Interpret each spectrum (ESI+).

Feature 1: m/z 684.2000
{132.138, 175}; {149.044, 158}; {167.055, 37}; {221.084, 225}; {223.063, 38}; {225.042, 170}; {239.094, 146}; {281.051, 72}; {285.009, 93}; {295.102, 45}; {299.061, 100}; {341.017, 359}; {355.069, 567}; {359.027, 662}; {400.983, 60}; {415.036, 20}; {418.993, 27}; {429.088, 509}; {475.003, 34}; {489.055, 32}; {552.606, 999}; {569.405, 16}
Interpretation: Reads as siloxane background ion. RT = 81.5 min

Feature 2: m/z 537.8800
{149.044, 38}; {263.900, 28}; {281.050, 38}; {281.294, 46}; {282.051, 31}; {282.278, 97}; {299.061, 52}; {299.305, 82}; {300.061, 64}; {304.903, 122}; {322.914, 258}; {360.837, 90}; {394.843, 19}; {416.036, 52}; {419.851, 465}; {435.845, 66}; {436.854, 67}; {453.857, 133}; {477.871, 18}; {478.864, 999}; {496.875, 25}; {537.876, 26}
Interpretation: Reads as inorganic or metal-containing ion. RT = 81.7 min

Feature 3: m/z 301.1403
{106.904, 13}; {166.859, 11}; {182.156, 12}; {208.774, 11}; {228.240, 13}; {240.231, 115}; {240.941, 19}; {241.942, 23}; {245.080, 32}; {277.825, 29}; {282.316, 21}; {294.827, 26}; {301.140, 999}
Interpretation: Ion formula probably C16H22NaO4+. This scan alone may not settle the call. RT = 81.7 min

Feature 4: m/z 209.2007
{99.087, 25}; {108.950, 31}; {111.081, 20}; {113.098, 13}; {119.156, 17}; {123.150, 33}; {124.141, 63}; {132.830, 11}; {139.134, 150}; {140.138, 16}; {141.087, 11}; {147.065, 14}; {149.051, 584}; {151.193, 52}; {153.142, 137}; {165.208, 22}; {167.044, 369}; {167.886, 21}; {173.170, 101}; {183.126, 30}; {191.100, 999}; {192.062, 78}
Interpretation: The ion is C13H25N2+. This scan alone may not settle the call. Much of the strong signal is not assigned to this ion. RT = 81.8 min

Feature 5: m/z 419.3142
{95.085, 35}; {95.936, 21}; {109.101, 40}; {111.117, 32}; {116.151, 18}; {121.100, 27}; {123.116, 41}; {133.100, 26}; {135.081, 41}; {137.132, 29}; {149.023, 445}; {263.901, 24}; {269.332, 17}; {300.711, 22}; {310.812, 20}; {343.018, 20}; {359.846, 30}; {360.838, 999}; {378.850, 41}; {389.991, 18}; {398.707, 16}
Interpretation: C26H43O4+; most likely C26H42O4 as [M+H]+. No structure assigned. Much of the strong signal is not assigned to this ion. RT = 81.9 min

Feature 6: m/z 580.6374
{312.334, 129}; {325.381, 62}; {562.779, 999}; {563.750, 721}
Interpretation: Ion formula probably C39H82NO+. RT = 82.0 min

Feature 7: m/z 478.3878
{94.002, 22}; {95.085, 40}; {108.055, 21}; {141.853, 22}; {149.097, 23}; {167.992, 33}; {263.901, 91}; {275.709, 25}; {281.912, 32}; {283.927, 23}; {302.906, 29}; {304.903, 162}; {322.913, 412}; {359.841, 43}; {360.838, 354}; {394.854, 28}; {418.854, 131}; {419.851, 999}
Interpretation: Ion formula probably C29H52NO4+. This scan alone may not settle the call. Much of the strong signal is not assigned to this ion. RT = 82.2 min

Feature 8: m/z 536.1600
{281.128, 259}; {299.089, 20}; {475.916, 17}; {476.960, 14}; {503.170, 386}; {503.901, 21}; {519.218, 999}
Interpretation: Reads as siloxane background ion. This scan alone may not settle the call. RT = 82.4 min

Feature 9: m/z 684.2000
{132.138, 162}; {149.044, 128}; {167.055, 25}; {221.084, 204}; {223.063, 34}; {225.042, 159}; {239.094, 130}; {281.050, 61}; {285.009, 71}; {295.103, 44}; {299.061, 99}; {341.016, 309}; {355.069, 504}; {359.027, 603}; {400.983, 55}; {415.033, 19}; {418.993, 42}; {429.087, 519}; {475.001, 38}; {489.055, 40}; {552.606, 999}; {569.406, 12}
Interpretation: Reads as siloxane background ion. RT = 82.6 min

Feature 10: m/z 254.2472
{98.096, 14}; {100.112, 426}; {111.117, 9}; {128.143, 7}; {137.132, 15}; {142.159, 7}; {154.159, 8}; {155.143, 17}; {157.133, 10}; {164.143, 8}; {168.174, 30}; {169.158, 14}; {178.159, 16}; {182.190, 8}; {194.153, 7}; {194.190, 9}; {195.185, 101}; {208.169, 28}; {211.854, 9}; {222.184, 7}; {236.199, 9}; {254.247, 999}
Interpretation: C16H32NO+; most likely C16H31NO as [M+H]+. No structure assigned. RT = 82.7 min.
Peak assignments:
  100.112: C6H14N+ (loss of C10H18O)
  155.143: C10H19O+ (loss of C6H13N)
  168.174: C11H22N+ (loss of C5H10O)
  254.247: C16H32NO+ (precursor)

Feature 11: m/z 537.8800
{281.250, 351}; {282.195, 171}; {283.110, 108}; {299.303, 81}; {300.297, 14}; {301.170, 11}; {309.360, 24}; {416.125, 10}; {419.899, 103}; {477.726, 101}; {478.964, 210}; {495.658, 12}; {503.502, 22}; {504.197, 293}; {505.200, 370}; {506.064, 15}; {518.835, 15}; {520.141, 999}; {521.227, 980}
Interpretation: Reads as inorganic or metal-containing ion. This scan alone may not settle the call. RT = 82.8 min

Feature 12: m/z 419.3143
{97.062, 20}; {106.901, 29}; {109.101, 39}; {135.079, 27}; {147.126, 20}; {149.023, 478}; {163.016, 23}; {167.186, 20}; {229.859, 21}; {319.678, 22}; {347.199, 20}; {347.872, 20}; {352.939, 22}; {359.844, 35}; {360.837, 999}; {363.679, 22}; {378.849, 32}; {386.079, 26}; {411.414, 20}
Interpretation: Ion formula probably C26H43O4+. This scan alone may not settle the call. Much of the strong signal is not assigned to this ion. RT = 82.9 min

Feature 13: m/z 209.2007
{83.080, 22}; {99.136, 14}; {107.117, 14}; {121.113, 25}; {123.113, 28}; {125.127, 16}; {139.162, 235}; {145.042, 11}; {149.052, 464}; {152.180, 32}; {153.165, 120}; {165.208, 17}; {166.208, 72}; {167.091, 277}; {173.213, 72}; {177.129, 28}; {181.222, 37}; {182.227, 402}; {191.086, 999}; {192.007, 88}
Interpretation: The ion is C13H25N2+. This scan alone may not settle the call. Much of the strong signal is not assigned to this ion. RT = 83.2 min

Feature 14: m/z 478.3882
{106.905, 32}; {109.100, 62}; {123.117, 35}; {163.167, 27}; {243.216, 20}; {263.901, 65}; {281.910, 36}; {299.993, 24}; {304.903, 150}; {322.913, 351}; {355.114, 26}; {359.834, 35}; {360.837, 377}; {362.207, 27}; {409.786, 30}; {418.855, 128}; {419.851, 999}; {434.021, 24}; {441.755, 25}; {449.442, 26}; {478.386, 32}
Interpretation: Ion formula probably C29H52NO4+. This scan alone may not settle the call. Much of the strong signal is not assigned to this ion. RT = 83.3 min

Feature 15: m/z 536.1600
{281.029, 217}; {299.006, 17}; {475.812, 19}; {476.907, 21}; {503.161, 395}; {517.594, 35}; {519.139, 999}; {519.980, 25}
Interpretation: Reads as siloxane background ion. This scan alone may not settle the call. RT = 83.5 min

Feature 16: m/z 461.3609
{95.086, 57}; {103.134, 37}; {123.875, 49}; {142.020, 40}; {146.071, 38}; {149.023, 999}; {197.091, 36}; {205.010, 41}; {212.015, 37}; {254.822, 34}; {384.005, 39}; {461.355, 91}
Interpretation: Ion formula probably C29H49O4+. Likely class: Benzene and substituted derivatives. RT = 83.5 min.
Peak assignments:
  95.086: C7H11+
  149.023: C8H5O3+
Candidates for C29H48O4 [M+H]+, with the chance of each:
  0.20 1-O-decyl 2-O-undecyl benzene-1,2-dicarboxylate, CCCCCCCCCCCOC(=O)c1ccccc1C(=O)OCCCCCCCCCC
  0.06 1-O-decyl 2-O-(9-methyldecyl) benzene-1,2-dicarboxylate, CCCCCCCCCCOC(=O)c1ccccc1C(=O)OCCCCCCCCC(C)C
  0.04 1-O-hexadecyl 2-O-(3-methylbutyl) benzene-1,2-dicarboxylate, CCCCCCCCCCCCCCCCOC(=O)c1ccccc1C(=O)OCCC(C)C
  0.04 2-O-(8-methylnonyl) 1-O-undecyl benzene-1,2-dicarboxylate, CCCCCCCCCCCOC(=O)c1ccccc1C(=O)OCCCCCCCC(C)C
  0.04 CCCCCCCCCCCCCCOC(=O)c1ccccc1C(=O)OC(C)CCC(C)C
  0.62 something else

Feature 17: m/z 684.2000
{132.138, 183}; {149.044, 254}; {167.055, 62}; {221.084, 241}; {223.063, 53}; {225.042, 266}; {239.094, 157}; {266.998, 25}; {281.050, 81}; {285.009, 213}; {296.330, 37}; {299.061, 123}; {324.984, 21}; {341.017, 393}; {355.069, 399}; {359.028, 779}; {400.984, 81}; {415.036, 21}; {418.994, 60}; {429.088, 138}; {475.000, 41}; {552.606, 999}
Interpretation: Reads as siloxane background ion. RT = 83.7 min

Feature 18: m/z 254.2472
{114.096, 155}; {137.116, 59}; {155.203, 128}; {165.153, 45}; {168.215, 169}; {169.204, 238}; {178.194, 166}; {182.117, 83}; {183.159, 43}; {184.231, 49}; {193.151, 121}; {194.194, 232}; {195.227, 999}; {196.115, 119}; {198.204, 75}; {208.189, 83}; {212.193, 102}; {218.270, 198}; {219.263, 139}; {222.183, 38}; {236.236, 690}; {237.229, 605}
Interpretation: Ion formula probably C16H32NO+. Much of the strong signal is not assigned to this ion. RT = 83.8 min

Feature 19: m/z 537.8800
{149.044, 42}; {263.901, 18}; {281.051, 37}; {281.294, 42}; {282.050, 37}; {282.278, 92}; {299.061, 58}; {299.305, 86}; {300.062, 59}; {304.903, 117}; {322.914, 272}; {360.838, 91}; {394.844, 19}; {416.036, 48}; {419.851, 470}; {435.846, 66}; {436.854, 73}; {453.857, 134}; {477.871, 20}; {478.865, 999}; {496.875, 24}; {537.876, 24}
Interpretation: Reads as inorganic or metal-containing ion. RT = 83.9 min

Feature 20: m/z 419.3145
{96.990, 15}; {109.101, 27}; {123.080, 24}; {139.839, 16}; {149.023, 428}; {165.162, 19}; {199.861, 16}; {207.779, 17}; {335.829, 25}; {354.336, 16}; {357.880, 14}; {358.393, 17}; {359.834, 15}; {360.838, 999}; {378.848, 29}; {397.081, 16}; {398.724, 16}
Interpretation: C26H43O4+; most likely C26H42O4 as [M+H]+. No structure assigned. Much of the strong signal is not assigned to this ion. RT = 84.0 min

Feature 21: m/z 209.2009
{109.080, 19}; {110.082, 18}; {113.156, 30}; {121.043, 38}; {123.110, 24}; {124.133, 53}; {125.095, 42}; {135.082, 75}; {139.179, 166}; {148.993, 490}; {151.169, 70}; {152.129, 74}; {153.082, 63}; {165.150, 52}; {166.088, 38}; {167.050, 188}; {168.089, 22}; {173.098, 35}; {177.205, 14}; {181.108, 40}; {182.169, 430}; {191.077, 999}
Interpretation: The ion is C13H25N2+. This scan alone may not settle the call. Much of the strong signal is not assigned to this ion. RT = 84.3 min

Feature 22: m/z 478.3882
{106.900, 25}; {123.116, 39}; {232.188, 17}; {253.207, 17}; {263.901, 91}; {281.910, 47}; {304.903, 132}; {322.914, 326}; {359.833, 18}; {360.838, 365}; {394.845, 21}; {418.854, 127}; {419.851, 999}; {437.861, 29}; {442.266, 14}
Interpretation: Ion formula probably C29H52NO4+. This scan alone may not settle the call. Much of the strong signal is not assigned to this ion. RT = 84.4 min

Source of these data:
Species: Homo sapiens
Instrument: LTQ Orbitrap Velos
Method: lipidomics LC-MS/MS, HSST3 column, positive mode
Treatment: mock infection (control)
Material: primary lung fibroblasts
Time: 0 h
Title: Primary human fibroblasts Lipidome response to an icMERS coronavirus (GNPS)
